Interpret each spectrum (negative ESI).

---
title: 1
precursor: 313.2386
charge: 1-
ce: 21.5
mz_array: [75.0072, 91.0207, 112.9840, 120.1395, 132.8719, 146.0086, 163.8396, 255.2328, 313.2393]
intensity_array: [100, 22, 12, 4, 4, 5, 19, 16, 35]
Ion C18H33O4-, likely [M-H]- of C18H34O4; structure open. Some main peaks are unassigned, so the spectrum may be mixed. RT 26.4 min.

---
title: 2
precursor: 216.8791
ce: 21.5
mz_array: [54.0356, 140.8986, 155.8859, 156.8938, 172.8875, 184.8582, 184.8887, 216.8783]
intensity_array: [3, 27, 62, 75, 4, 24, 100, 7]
Likely inorganic or metal-containing ion. RT 26.4 min.

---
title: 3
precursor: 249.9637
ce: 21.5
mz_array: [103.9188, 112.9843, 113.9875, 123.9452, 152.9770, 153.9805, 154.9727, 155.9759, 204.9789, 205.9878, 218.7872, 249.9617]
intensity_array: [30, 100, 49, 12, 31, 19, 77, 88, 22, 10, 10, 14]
Likely inorganic or metal-containing ion. The spectrum may be mixed. RT 26.4 min.

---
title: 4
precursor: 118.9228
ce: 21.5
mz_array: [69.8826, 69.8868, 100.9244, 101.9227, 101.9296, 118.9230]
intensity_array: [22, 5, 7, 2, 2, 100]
Likely inorganic or metal-containing ion. The spectrum may be mixed. RT 26.4 min.

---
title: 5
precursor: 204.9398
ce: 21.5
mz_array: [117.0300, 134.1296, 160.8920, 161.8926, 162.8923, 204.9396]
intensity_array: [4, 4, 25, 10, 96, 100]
Likely inorganic or metal-containing ion. This scan alone may not settle the call. RT 26.4 min.

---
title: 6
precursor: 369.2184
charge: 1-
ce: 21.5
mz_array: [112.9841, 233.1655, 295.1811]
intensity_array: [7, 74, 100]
Ion formula probably C22H29N2O3-. This scan alone may not settle the call. RT 26.4 min.
Assigned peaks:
- 295.1811 C19H23N2O- (C3H6O2 lost)
- 233.1655 C14H21N2O- (C8H8O2 lost)

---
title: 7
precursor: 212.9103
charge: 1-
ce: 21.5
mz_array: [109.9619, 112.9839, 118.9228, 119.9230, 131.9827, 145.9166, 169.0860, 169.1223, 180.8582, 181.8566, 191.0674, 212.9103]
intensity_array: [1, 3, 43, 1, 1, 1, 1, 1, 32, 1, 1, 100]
Likely inorganic or metal-containing ion. RT 26.4 min.

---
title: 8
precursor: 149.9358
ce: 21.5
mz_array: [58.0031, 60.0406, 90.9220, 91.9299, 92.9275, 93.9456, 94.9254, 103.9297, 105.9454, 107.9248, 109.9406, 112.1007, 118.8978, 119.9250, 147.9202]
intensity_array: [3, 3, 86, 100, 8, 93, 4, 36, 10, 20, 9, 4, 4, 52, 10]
Likely inorganic or metal-containing ion. RT 26.4 min.

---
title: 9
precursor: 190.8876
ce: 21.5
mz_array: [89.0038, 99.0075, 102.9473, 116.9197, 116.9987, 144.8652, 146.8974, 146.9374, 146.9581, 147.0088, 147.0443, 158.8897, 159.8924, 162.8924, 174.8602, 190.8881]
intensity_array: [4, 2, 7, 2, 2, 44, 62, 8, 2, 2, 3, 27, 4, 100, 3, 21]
Likely inorganic or metal-containing ion. The spectrum may be mixed. RT 26.4 min.

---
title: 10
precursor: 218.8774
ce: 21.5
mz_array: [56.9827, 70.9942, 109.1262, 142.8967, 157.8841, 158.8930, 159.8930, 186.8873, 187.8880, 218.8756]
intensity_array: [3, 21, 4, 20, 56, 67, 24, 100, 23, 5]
Likely inorganic or metal-containing ion. RT 26.4 min.

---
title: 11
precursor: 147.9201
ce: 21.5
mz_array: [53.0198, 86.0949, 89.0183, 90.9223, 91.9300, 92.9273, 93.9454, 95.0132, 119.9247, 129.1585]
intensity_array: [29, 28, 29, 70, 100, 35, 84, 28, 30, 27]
Likely inorganic or metal-containing ion. RT 26.5 min.

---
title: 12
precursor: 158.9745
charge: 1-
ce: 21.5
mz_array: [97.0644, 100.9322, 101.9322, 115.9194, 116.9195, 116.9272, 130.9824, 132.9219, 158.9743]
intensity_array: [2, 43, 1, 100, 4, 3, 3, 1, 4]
Likely inorganic or metal-containing ion. RT 26.5 min.

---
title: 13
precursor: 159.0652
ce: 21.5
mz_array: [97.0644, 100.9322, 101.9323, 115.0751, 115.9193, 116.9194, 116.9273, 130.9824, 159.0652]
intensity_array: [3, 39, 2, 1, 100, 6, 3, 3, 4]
Likely inorganic or metal-containing ion. The spectrum may be mixed. RT 26.5 min.

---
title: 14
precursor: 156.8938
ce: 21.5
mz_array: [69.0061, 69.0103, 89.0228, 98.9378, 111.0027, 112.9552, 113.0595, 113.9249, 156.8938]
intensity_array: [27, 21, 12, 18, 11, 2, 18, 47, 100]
Likely inorganic or metal-containing ion. This scan alone may not settle the call. The spectrum may be mixed. RT 26.5 min.

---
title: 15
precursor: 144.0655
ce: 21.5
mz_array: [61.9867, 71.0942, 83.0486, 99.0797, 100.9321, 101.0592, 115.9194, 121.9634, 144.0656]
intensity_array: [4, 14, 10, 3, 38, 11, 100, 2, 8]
Likely inorganic or metal-containing ion. RT 26.5 min.

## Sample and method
Organism or sample type: Solanum lycopersicum
MS platform: Thermo Q Exactive Plus Orbitrap
Material: roots
Strain: Moneymaker
Treatment: hypoxia (48 h waterlogging)
Method: C30 reversed phase, negative mode
Extract: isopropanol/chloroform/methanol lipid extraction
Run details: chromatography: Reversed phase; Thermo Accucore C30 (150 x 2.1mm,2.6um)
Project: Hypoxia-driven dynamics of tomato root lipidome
